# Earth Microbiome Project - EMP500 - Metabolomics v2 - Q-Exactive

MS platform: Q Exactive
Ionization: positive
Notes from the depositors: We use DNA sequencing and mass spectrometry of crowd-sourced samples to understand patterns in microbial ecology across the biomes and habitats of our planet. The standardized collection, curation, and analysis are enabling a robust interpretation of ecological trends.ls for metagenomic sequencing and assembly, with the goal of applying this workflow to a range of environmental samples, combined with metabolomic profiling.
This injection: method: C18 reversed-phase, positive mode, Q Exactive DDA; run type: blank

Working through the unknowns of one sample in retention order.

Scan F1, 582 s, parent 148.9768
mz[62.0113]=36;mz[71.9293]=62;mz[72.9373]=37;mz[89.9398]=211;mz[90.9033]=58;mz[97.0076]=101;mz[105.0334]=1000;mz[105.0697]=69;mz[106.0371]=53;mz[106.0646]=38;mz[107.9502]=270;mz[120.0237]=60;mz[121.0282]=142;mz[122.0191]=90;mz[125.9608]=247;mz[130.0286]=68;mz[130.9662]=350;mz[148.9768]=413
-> Probably not a sample metabolite as such: iron adduct ion, FeC2H7NO3+.

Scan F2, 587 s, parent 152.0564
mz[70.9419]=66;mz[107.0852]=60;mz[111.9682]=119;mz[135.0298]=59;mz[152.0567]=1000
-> Tentative composition C5H6N5O+.

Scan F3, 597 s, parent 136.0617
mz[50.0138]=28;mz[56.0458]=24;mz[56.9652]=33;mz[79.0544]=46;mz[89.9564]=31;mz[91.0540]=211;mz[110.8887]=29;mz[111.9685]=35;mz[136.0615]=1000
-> Tentative composition C5H6N5+.

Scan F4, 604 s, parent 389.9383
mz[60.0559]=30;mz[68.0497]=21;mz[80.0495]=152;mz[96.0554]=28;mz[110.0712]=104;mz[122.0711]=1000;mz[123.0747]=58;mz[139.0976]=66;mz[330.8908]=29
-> Formula: undetermined. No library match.

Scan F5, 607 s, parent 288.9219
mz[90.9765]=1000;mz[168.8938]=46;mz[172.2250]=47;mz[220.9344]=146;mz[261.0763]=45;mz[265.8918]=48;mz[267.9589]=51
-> Reads as inorganic or metal-containing ion.

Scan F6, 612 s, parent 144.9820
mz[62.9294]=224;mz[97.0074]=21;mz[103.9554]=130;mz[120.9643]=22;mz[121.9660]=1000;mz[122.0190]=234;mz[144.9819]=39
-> Reads as inorganic or metal-containing ion.

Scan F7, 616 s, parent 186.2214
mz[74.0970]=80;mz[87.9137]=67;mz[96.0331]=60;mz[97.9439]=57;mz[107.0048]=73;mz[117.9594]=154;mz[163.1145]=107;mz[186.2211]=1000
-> Tentative composition C12H28N+.

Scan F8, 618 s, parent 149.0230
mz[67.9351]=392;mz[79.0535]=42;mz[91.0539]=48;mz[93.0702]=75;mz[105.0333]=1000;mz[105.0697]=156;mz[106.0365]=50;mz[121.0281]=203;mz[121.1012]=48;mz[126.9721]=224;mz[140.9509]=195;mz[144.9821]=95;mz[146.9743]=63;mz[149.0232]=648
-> The ion is C8H5O3+. A better scan would help confirm this.
Peak assignments: 149.0232: C8H5O3+ (precursor); 121.0281: C7H5O2+; 105.0333: C7H5O+
